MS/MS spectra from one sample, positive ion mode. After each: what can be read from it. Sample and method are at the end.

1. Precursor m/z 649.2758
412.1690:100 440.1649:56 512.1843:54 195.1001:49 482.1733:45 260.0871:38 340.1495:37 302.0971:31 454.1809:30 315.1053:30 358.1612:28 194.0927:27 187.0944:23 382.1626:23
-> No formula scored well. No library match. RT 593 s.

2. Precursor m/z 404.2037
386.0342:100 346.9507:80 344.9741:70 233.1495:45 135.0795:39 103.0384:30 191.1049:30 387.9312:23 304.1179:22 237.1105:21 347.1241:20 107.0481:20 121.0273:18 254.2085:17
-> Assigned ions: 237.1105 C13H17O4+, 191.1049 C12H15O2+, 135.0795 C9H11O+, 103.0384 C4H7O3+. Ion formula probably C22H30NO6+. RT 575 s.

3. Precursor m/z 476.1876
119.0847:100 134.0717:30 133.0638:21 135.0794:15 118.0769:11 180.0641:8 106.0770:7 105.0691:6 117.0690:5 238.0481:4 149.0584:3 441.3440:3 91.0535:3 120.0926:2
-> Ion formula probably C24H30NO9+. This ion alone may not settle the call. RT 582 s.

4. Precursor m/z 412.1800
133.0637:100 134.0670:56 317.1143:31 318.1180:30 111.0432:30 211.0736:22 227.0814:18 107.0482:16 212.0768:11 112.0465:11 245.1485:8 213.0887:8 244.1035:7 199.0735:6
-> Small ions: 111.0432 C6H7O2+, 107.0482 C7H7O+. No formula scored well. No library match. RT 547 s.

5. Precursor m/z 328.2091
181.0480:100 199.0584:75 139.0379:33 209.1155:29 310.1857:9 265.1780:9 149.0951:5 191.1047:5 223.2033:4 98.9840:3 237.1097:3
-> Ion C17H30NO5+, likely [M+NH4]+ of C17H26O5; structure open. This scan alone may not settle the call. RT 608 s.

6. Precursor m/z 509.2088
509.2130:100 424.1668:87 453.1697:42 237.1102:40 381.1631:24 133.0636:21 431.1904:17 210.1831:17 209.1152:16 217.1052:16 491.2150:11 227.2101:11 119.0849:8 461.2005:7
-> Small ions: 119.0849 C9H11+. No formula scored well. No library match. RT 585 s.

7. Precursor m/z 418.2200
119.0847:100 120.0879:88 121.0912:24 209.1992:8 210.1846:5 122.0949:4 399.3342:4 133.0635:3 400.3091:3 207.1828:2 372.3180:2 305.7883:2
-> Ion formula probably C23H32NO6+. This ion alone may not settle the call. RT 604 s.

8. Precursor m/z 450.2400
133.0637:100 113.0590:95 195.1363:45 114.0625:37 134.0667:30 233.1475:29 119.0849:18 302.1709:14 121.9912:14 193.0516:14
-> Small ions: 119.0849 C9H11+, 113.0590 C6H9O2+. No formula scored well. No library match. RT 612 s.

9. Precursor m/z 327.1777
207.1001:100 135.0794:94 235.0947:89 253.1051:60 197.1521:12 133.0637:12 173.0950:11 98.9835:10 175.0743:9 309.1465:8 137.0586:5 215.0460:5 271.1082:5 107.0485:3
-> Ion C17H27O6+, likely [M+H]+ of C17H26O6; structure open. This scan alone may not settle the call. RT 543 s.

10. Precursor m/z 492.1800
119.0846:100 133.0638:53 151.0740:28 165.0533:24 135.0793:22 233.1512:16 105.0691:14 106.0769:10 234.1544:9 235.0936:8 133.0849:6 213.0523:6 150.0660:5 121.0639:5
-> Small ions: 135.0793 C9H11O+, 119.0846 C9H11+, 105.0691 C8H9+. No formula scored well. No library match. RT 584 s.

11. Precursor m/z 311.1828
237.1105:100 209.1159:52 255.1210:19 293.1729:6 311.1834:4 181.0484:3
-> Neutral losses: C4H8 to 255.1210. Peaks explained: 255.1210 C13H19O5+, 237.1105 C13H17O4+, 209.1159 C12H17O3+. Ion C17H27O5+, likely [M+H]+ of C17H26O5; structure open. RT 563 s.

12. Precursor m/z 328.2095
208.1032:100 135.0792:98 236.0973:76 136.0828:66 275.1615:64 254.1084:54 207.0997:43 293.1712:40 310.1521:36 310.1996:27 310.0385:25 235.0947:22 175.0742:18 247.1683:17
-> Neutral losses: H2O to 310.1996. Assigned ions: 310.1996 C17H28NO4+, 293.1712 C17H25O4+, 275.1615 C17H23O3+, 247.1683 C16H23O2+, 175.0742 C11H11O2+, 135.0792 C9H11O+. Ion formula probably C17H30NO5+. RT 542 s.

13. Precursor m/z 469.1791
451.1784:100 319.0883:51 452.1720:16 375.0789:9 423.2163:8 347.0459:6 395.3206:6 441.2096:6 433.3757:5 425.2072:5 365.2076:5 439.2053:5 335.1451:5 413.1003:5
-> Ion formula probably C24H30NaO8+. This scan alone may not settle the call. RT 556 s.

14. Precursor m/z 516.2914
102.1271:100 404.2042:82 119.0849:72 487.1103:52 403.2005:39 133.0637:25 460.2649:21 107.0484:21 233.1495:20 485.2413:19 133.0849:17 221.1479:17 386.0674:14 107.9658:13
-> Small ions: 119.0849 C9H11+, 107.0484 C7H7O+, 102.1271 C6H16N+. No formula scored well. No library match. RT 548 s.

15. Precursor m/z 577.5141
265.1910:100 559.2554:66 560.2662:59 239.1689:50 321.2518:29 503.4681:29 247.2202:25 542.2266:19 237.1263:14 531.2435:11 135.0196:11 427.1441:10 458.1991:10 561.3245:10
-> Composition C37H69O4+; not identified further. This scan alone may not settle the call. RT 593 s.

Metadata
Species: Homo sapiens
MS platform: LTQ Orbitrap Velos
Preparation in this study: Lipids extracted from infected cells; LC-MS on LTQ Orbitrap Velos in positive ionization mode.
Material: cells
Dose: MOI 5
Time: 24 h post-infection
Method: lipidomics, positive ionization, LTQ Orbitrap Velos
Strain: 2B4
Treatment: icSARS-CoV infection
Title: Lipidomics charactarization of SARS infected 2B4 cells positive ionization
Keywords: proteomics
Accession: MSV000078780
